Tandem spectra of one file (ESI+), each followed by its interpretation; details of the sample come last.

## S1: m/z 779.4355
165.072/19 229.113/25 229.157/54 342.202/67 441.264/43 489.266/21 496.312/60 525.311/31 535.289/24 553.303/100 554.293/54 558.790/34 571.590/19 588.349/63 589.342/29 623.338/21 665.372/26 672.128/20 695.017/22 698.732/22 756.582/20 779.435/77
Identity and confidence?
Ion formula probably C37H60N7O11+. The selected precursor is its M+1 isotope peak. (p = 0.73). Elutes at 4.2 min.

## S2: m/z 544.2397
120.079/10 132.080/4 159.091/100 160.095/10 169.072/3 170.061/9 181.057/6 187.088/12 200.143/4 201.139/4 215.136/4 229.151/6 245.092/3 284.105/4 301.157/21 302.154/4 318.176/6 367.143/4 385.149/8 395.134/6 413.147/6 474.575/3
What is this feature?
Likely formula C26H33N5O8 ([M+H]+, ion C26H34N5O8+). (p = 0.72). Elutes at 4.1 min.
Assigned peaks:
- 132.080: C9H10N+
- 159.091: C10H11N2+
- 318.176: C12H24N5O5+
- 367.143: C24H19N2O2+
- 385.149: C19H21N4O5+
- 395.134: C20H19N4O5+

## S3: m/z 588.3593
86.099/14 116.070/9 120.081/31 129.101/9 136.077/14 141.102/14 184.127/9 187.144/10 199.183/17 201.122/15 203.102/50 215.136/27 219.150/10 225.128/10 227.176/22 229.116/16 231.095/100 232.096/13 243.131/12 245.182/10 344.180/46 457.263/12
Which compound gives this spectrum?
Ion formula probably C27H50N5O9+. (p = 0.58). Elutes at 4.0 min.
Assigned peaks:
- 116.070: C5H10NO2+
- 120.081: C8H10N+
- 141.102: C7H13N2O+
- 187.144: C9H19N2O2+
- 203.102: C8H15N2O4+
- 219.150: C13H19N2O+
- 225.128: C16H17O+
- 227.176: C12H23N2O2+
- 229.116: C8H15N5O3+•
- 231.095: C7H13N5O4+•
- 344.180: C15H26N3O6+
- 457.263: C21H37N4O7+

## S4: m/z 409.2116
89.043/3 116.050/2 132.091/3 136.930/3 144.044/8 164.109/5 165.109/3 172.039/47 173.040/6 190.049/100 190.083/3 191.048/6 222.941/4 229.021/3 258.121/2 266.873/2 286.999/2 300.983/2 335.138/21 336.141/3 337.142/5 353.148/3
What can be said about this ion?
Ion formula probably C24H29N2O4+. A better scan would help confirm this. (p = 0.69). Elutes at 5.6 min.
Assigned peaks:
- 144.044: C9H6NO+
- 172.039: C10H6NO2+
- 190.049: C10H8NO3+
- 335.138: C20H19N2O3+ loss of C4H10O

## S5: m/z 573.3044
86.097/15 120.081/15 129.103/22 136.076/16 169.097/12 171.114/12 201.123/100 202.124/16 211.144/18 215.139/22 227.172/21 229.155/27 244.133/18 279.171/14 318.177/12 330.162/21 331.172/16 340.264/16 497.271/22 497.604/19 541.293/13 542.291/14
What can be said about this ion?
By mass alone: 169.097 C8H13N2O2+, 136.076 C8H10NO+, 120.081 C8H10N+. Possible markers: 136.076 (tyrosine immonium), 120.081 (phenylalanine immonium). Elutes at 4.0 min.

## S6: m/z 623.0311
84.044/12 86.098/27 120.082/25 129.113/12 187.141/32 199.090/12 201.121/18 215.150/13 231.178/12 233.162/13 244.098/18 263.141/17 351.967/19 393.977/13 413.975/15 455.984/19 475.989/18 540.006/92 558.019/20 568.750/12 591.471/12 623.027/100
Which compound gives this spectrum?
By mass alone: 129.113 C5H13N4+, 84.044 C4H6NO+. Elutes at 4.5 min.

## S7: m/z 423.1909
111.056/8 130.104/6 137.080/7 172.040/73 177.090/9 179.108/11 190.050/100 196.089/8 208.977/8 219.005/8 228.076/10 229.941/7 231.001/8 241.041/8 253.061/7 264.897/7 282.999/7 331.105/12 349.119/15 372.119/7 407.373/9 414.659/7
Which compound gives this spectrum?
Likely formula C24H26N2O5 ([M+H]+, ion C24H27N2O5+). (p = 0.82). Elutes at 5.5 min.
Assigned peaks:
- 111.056: C5H7N2O+
- 137.080: C5H13O4+
- 177.090: C11H13O2+
- 190.050: C10H8NO3+
- 253.061: C14H9N2O3+
- 349.119: C20H17N2O4+ loss of C4H10O

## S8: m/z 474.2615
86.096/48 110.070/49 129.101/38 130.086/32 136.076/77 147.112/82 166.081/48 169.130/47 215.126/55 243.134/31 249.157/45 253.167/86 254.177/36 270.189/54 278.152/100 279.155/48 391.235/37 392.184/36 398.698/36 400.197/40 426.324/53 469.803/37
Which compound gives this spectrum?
By mass alone: 147.112 C6H15N2O2+, 136.076 C8H10NO+, 130.086 C6H12NO2+, 110.070 C5H8N3+, 86.096 C5H12N+. Possible markers: 136.076 (tyrosine immonium), 110.070 (histidine immonium), 86.096 (leucine or isoleucine immonium). Elutes at 4.1 min.

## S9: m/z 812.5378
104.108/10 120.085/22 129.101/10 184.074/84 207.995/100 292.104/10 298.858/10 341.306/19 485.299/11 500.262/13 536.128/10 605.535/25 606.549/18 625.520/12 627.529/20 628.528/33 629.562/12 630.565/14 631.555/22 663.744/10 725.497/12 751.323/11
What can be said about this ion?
Ion formula probably C44H79NO10P+. A better scan would help confirm this. (p = 0.77). Elutes at 5.6 min.
Assigned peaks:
- 104.108: C5H14NO+
- 341.306: C21H41O3+
- 500.262: C21H43NO10P+
- 605.535: C35H73O7+
- 625.520: C41H69O4+
- 628.528: C40H70NO4+

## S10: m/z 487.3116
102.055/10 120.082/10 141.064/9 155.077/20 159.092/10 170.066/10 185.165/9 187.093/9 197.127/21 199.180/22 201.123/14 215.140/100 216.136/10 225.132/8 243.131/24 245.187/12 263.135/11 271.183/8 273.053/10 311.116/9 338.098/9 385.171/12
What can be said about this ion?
Likely formula C23H42N4O7 ([M+H]+, ion C23H43N4O7+). A better scan would help confirm this. (p = 0.88). Elutes at 4.0 min.
Assigned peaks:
- 102.055: C4H8NO2+
- 159.092: C10H11N2+
- 170.066: C4H12NO6+
- 185.165: C10H21N2O+
- 197.127: C10H17N2O2+
- 199.180: C11H23N2O+
- 201.123: C9H17N2O3+
- 225.132: C9H21O6+
- 245.187: C15H23N3+•
- 263.135: C9H19N4O5+

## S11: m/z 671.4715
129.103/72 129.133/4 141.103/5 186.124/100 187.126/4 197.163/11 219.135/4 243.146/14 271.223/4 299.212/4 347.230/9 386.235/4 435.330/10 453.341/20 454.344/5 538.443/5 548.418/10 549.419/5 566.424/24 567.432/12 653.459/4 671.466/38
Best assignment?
Likely formula C33H62N6O8 ([M+H]+, ion C33H63N6O8+). (p = 0.79). Elutes at 5.9 min.
Assigned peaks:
- 129.103: C6H13N2O+
- 186.124: C8H16N3O2+
- 219.135: C10H15N6+
- 271.223: C12H27N6O+
- 299.212: C19H27N2O+
- 548.418: C30H54N5O4+
- 549.419: C27H57N4O7+
- 567.432: C27H59N4O8+
- 653.459: C33H61N6O7+ loss of H2O
- 671.466: C33H63N6O8+ precursor

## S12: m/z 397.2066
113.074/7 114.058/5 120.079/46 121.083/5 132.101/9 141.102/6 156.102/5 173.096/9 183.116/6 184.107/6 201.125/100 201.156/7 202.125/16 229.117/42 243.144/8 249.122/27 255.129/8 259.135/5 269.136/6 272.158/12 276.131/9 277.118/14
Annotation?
Ion formula probably C18H29N4O6+. A better scan would help confirm this. (p = 0.85). Elutes at 4.0 min.
Assigned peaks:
- 132.101: C6H14NO2+
- 141.102: C7H13N2O+
- 156.102: C8H14NO2+
- 173.096: C12H13O+
- 183.116: C14H15+
- 184.107: C8H14N3O2+
- 201.125: C12H15N3+•
- 229.117: C10H17N2O4+
- 243.144: C10H19N4O3+
- 249.122: C13H17N2O3+
- 255.129: C7H19N4O6+
- 277.118: C14H17N2O4+

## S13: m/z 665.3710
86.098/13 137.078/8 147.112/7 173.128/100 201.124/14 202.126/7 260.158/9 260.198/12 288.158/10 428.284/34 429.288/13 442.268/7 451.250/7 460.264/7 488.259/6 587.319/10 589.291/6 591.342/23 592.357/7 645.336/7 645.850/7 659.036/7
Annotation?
By mass alone: 173.128 C8H17N2O2+, 147.112 C6H15N2O2+. Elutes at 4.5 min.

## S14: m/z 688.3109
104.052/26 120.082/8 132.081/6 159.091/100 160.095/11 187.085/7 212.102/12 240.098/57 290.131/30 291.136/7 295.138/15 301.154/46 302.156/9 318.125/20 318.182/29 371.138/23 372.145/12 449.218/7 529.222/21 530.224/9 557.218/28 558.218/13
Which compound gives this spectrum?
By mass alone: 159.091 C10H11N2+, 132.081 C9H10N+. Possible markers: 159.091 (tryptophan immonium). Elutes at 4.3 min.

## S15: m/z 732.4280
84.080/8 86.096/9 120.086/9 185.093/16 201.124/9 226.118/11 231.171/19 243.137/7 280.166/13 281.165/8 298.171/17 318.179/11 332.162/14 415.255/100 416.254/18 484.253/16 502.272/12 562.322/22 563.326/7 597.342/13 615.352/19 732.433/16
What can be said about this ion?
Likely formula C36H57N7O9 ([M+H]+, ion C36H58N7O9+). A better scan would help confirm this. (p = 0.84). Elutes at 4.1 min.
Assigned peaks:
- 84.080: C5H10N+
- 86.096: C5H12N+
- 201.124: C9H17N2O3+
- 226.118: C10H16N3O3+
- 231.171: C14H21N3+•
- 243.137: C16H19O2+
- 280.166: C14H22N3O3+
- 281.165: C18H21N2O+
- 298.171: C9H24N5O6+
- 332.162: C18H18N7+
- 415.255: C19H35N4O6+
- 416.254: C23H34N3O4+
- 502.272: C21H38N6O8+•
- 562.322: C28H44N5O7+
- 732.433: C36H58N7O9+ precursor

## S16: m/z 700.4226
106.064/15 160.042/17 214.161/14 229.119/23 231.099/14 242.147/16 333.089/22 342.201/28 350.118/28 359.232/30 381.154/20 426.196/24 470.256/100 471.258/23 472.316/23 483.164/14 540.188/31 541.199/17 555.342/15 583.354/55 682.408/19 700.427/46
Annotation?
Likely formula C32H57N7O10 ([M+H]+, ion C32H58N7O10+). Likely class: Carboxylic acids and derivatives. A better scan would help confirm this. (p = 0.89). Elutes at 4.3 min.
Assigned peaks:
- 106.064: C7H8N+
- 229.119: C11H13N6+
- 231.099: C10H11N6O+
- 333.089: C24H13O2+
- 342.201: C16H28N3O5+
- 359.232: C21H31N2O3+
- 426.196: C18H28N5O7+
- 470.256: C16H36N7O9+
- 472.316: C27H42N3O4+
- 555.342: C30H45N5O5+•
- 682.408: C32H56N7O9+ loss of H2O
- 700.427: C32H58N7O10+ precursor

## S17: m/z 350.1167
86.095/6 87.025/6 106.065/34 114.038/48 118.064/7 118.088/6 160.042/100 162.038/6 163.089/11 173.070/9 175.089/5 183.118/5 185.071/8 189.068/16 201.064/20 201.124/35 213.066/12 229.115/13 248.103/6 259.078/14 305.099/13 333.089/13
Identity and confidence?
[M+H]+ of C16H19N3O4S; probably Ampicillin, CC1(C)SC2C(NC(=O)C(N)c3ccccc3)C(=O)N2C1C(=O)O or a near isomer. Likely class: Lactams. (p = 0.85). Elutes at 4.4 min.
Assigned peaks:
- 86.095: C5H12N+
- 87.025: C4H7S+
- 106.065: C7H8N+
- 118.064: C8H8N+
- 160.042: C6H10NO2S+
- 163.089: C6H15N2OS+
- 173.070: C10H9N2O+
- 175.089: C7H15N2OS+
- 185.071: C11H9N2O+
- 189.068: C7H13N2O2S+
- 213.066: C12H9N2O2+
- 259.078: C15H15O2S+ loss of CH5N3O2
- 333.089: C16H17N2O4S+ loss of NH3
Possible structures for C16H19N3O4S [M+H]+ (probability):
- 0.85 Ampicillin, CC1(C)SC2C(NC(=O)C(N)c3ccccc3)C(=O)N2C1C(=O)O
- 0.15 none of these

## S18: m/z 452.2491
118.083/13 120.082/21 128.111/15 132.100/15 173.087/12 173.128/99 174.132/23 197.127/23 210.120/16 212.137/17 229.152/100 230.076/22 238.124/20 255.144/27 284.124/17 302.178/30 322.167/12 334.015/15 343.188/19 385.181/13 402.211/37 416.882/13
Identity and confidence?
Ion formula probably C20H38NO10+. The call may need more than this one scan. Much of the strong signal is not assigned to this ion. Elutes at 4.0 min.

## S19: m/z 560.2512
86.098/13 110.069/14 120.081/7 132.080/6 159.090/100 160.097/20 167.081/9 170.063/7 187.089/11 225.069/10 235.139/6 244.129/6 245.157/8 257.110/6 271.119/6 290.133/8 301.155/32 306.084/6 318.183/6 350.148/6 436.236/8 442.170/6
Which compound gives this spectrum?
Ion formula probably C27H38N5O6S+. A better scan would help confirm this. Elutes at 4.5 min.

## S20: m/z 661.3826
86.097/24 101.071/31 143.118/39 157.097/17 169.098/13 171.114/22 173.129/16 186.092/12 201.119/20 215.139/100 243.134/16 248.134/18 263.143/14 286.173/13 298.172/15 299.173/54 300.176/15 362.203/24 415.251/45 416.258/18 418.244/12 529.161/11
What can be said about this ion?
By mass alone: 157.097 C7H13N2O2+, 143.118 C7H15N2O+, 101.071 C4H9N2O+, 86.097 C5H12N+. Possible markers: 86.097 (leucine or isoleucine immonium). Elutes at 4.0 min.

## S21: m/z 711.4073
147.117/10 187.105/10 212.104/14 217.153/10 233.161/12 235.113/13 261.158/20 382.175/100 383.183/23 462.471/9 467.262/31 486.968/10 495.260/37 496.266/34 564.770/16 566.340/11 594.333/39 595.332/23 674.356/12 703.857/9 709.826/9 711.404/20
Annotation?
Ion formula probably C37H55N6O8+. (p = 0.60). Elutes at 4.6 min.
Assigned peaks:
- 147.117: C11H15+
- 233.161: C9H21N4O3+
- 382.175: C21H24N3O4+
- 495.260: C27H35N4O5+
- 566.340: C29H48N3O8+
- 594.333: C28H46N6O8+•
- 711.404: C37H55N6O8+ precursor

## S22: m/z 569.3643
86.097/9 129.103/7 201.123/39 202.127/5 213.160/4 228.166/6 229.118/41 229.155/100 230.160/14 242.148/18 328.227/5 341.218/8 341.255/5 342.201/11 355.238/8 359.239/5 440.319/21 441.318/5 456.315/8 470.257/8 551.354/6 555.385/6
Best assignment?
Ion formula probably C27H49N6O7+. A better scan would help confirm this. (p = 0.80). Elutes at 4.6 min.
Assigned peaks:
- 86.097: C5H12N+
- 129.103: C6H13N2O+
- 201.123: C9H17N2O3+
- 213.160: C11H21N2O2+
- 229.118: C10H17N2O4+
- 229.155: C11H21N2O3+
- 242.148: C9H18N6O2+•
- 328.227: C21H30NO2+
- 341.218: C16H29N4O4+
- 342.201: C16H28N3O5+
- 359.239: C15H31N6O4+
- 456.315: C22H42N5O5+
- 551.354: C27H47N6O6+ loss of H2O

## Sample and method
Species: Homo sapiens
Instrument: maXis
Sample: clinical group: cystic fibrosis; extract: ethyl acetate and methanol; method: Bruker maXis Impact II, C18 reversed-phase LC-MS/MS; material: sputum
Dataset: Longitudinal CF Sputum Samples
